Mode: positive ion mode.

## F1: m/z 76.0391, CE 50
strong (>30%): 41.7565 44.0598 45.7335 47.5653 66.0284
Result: Tentative composition C2H6NO2+. This scan alone may not settle the call. Some main peaks are unassigned, so the spectrum may be mixed. It comes off at 432 s.

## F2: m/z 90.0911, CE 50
strong (>30%): 44.0494 [C2H6N+] 72.0806 [C4H10N+] 90.0911 [C4H12NO+ precursor]
medium (5-30%): 40.6866
Result: Likely formula C4H11NO ([M+H]+, ion C4H12NO+). Class: Organonitrogen compounds. Confidence 1.00. The spectrum may be mixed. It comes off at 432 s.
Structure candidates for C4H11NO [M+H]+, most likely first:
21% 2-(ethylamino)ethanol, CCNCCO
21% Dimethylethanolamine, CN(C)CCO
58% not listed

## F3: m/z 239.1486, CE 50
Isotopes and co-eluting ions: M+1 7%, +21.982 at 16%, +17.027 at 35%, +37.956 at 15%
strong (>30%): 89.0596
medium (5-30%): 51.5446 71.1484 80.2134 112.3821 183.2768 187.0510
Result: The ion is C10H23O6+. This scan alone may not settle the call. Some main peaks are unassigned, so the spectrum may be mixed. It comes off at 430 s.

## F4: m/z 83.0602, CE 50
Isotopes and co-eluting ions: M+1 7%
strong (>30%): 42.0337 [C2H4N+]
medium (5-30%): 83.0603 [C4H7N2+ precursor]
weak (<5%): 70.6100 75.4202
Result: The ion is C4H7N2+. This scan alone may not settle the call. Confidence 0.98. It comes off at 432 s.

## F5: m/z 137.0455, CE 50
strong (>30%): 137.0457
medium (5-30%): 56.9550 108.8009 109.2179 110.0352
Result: The ion is C5H5N4O+. This scan alone may not settle the call. It comes off at 431 s.

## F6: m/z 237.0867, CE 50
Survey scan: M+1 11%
strong (>30%): 146.0599 [C9H8NO+]
medium (5-30%): 63.0004 193.9340 197.7746 205.2190
Result: Tentative composition C11H13N2O4+. Confidence 0.64. It comes off at 430 s.
Structure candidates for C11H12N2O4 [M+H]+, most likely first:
34% Formylkynurenine, NC(CC(=O)c1ccccc1NC=O)C(=O)O
66% not listed

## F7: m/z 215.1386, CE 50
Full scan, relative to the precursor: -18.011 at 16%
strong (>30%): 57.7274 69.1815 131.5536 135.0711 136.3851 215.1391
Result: The ion is C10H19N2O3+. This scan alone may not settle the call. Some main peaks are unassigned, so the spectrum may be mixed. It comes off at 431 s.

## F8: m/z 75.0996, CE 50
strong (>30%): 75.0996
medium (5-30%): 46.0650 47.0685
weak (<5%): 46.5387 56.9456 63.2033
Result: The ion is C4H12N+. The selected precursor is its M+1 isotope peak. It comes off at 430 s.

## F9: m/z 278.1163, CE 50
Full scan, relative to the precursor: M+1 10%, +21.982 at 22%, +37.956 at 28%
strong (>30%): 59.8076 60.0809 [C3H10N+] 119.4972
Result: The ion is C10H20N3O4S+. This scan alone may not settle the call. Confidence 0.93. It comes off at 430 s.

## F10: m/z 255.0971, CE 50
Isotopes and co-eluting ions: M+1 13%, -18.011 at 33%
strong (>30%): 123.0552 [C6H7N2O+]
medium (5-30%): 109.3212 205.9763
Result: The ion is C11H15N2O5+. This scan alone may not settle the call. Confidence 0.93. It comes off at 432 s.

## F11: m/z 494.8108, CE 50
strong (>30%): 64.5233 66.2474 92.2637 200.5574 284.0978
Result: Likely inorganic or metal-containing ion. This scan alone may not settle the call. Confidence 0.78. It comes off at 432 s.

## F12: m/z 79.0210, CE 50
strong (>30%): 79.0211 [C2H7OS+ precursor]
medium (5-30%): 61.0105 [C2H5S+] 63.9978 70.9456 76.3572
Result: [M+H]+ of C2H6OS; a weak lead is Dimethyl sulfoxide, C[S+](C)[O-] or something close to it. Confidence 0.53. It comes off at 433 s.
Structure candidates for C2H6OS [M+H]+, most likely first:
37% Dimethyl sulfoxide, C[S+](C)[O-]
9% 2-Mercaptoethanol, OCCS
6% 1-sulfanylethanol, CC(O)S
48% not listed

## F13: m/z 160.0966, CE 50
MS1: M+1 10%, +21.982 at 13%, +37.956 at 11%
strong (>30%): 160.0967 [C7H14NO3+ precursor]
medium (5-30%): 72.0807 [C4H10N+] 88.0753 [C4H10NO+] 96.2626
Result: The ion is C7H14NO3+. Confidence 0.99. It comes off at 432 s.

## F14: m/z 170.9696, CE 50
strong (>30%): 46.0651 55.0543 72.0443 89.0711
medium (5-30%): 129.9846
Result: No formula scored well. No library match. The spectrum may be mixed. It comes off at 431 s.

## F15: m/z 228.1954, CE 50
strong (>30%): 70.0648 [C4H8N+] 74.0029 83.0859 [C6H11+] 204.0385
Result: The ion is C13H26NO2+. Confidence 1.00. The spectrum may be mixed. It comes off at 432 s.
Structure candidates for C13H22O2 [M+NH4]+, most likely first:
30% Allyl cyclohexanebutyrate, C=CCOC(=O)CCCC1CCCCC1
4% cyclohexyl hept-6-enoate, C=CCCCCC(=O)OC1CCCCC1
66% not listed

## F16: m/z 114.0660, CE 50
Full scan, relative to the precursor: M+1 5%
strong (>30%): 44.0494 [C2H6N+] 114.0659 [C4H8N3O+ precursor]
medium (5-30%): 43.0178 [C2H3O+] 58.0650 [C3H8N+] 70.0652 72.0808 86.0604 86.0712 [C3H8N3+]
Result: Likely Creatinine, CN1CC(=O)NC1=N (C4H7N3O, [M+H]+). Class: Carboxylic acids and derivatives. Confidence 0.87. It comes off at 432 s.
Structure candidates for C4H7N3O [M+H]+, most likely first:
87% Creatinine, CN1CC(=O)NC1=N
13% not listed

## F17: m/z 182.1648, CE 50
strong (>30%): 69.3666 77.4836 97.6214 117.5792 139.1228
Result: The ion is C10H20N3+. This scan alone may not settle the call. Some main peaks are unassigned, so the spectrum may be mixed. The spectrum may be mixed. It comes off at 431 s.

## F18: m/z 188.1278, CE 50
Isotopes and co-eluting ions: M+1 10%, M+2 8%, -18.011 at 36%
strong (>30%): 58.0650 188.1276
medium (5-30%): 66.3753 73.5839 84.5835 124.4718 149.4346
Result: The ion is C9H18NO3+. This scan alone may not settle the call. It comes off at 432 s.

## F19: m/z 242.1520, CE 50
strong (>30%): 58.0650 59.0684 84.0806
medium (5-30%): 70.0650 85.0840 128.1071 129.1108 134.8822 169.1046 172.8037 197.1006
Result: By mass alone: 128.1071 C7H14NO+, 84.0806 C5H10N+, 70.0650 C4H8N+, 58.0650 C3H8N+. No formula scored well. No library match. The spectrum may be mixed. It comes off at 431 s.

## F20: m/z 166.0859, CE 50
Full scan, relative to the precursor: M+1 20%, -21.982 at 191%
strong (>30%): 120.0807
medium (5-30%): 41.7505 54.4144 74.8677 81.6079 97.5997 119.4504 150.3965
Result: The ion is C9H12NO2+. This scan alone may not settle the call. Some main peaks are unassigned, so the spectrum may be mixed. It comes off at 430 s.

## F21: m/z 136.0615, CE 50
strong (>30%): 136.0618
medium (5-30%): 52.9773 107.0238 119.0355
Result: The ion is C5H6N5+. It comes off at 431 s.

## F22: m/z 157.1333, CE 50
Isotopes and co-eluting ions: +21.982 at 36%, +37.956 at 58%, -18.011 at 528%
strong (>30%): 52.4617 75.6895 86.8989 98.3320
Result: The ion is C8H17N2O+. This scan alone may not settle the call. Some main peaks are unassigned, so the spectrum may be mixed. It comes off at 432 s.

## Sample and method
Instrument: Thermo Orbitrap Exploris 240
Sample: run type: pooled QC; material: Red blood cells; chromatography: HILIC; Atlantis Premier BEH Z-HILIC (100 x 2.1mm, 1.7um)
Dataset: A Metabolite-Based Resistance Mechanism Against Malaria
